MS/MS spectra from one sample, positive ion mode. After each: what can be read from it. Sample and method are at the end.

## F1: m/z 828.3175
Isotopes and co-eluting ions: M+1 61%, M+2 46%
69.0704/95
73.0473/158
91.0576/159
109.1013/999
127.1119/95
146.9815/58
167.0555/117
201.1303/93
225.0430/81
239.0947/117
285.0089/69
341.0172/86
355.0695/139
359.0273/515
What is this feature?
Fragments with one fitting formula: 127.1119 C8H15O+, 109.1013 C8H13+, 69.0704 C5H9+. Formula: undetermined. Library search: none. Elutes at 597 s. Energy setting: 30.

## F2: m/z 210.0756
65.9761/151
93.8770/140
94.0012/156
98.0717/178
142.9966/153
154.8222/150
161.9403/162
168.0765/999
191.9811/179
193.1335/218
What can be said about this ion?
Fragments with one fitting formula: 168.0765 C7H10N3O2+, 98.0717 C4H8N3+. Formula: undetermined. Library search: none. The spectrum may be mixed. Elutes at 597 s. Energy setting: 30.

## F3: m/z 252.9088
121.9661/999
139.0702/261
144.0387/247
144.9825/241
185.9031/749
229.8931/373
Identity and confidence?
Likely inorganic or metal-containing ion. Confidence 0.80. Elutes at 598 s. Energy setting: 30.

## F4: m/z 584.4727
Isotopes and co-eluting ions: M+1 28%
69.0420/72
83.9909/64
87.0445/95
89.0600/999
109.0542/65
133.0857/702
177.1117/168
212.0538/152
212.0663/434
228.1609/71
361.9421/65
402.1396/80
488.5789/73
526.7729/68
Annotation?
Ion C30H66NO9+, likely [M+NH4]+ of C30H62O9; structure open. Confidence 0.74. Elutes at 599 s. Energy setting: 30.
Chance of each structure for C30H62O9 [M+NH4]+: CCCCCCCCCCCCCCOCCOCCOCCOCCOCCOCCOCCOCCO: 46% | not listed: 54%
Annotated peaks: 87.0445 C4H7O2+ | 89.0600 C4H9O2+ | 133.0857 C6H13O3+ | 177.1117 C8H17O4+

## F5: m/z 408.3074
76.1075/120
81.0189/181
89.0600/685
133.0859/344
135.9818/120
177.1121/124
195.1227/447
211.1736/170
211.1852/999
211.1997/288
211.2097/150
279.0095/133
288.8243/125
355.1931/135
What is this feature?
Fragments with one fitting formula: 133.0859 C6H13O3+, 89.0600 C4H9O2+. Commonly read as 133.0859 (polyethylene glycol unit), 89.0600 (polyethylene glycol unit), though other structures fit. Formula: undetermined. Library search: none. The spectrum may be mixed. Elutes at 599 s. Energy setting: 30.

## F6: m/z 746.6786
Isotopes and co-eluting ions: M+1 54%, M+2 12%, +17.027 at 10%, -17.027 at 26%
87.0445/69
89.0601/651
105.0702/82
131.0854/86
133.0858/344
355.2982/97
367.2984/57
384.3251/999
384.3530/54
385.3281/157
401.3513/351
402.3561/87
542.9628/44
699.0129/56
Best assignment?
Fragments with one fitting formula: 133.0858 C6H13O3+, 131.0854 C10H11+, 105.0702 C8H9+, 89.0601 C4H9O2+, 87.0445 C4H7O2+. Commonly read as 133.0858 (polyethylene glycol unit), 89.0601 (polyethylene glycol unit), though other structures fit. Formula: undetermined. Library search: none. Elutes at 600 s. Energy setting: 30.

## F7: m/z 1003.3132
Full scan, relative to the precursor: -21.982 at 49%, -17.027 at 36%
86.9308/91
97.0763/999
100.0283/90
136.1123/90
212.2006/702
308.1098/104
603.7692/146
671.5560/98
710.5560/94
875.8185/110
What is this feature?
Fragments with one fitting formula: 136.1123 C9H14N+, 97.0763 C5H9N2+. Formula: undetermined. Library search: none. Elutes at 601 s. Energy setting: 30.

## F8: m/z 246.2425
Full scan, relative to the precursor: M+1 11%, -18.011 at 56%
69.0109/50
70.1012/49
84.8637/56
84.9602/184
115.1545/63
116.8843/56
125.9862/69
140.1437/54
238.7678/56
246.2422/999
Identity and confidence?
Tentative composition C14H32NO2+. Elutes at 603 s. Energy setting: 30.

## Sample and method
MS platform: Thermo Q Exactive HF-X Orbitrap
Preparation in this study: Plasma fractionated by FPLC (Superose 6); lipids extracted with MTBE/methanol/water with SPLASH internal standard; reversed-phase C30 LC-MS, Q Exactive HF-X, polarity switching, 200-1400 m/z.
Sample: run type: pooled QC; method: reversed phase C30, polarity switching; sample source: Plasma VLDL Fraction; sec fraction: QC Pool; material: Blood (plasma)
Title: Lipidomics characterization from plasma VLDL fractions isolated from human PNPLA3 wild type and human PNPLA3(I148M) knock in mice.
Repository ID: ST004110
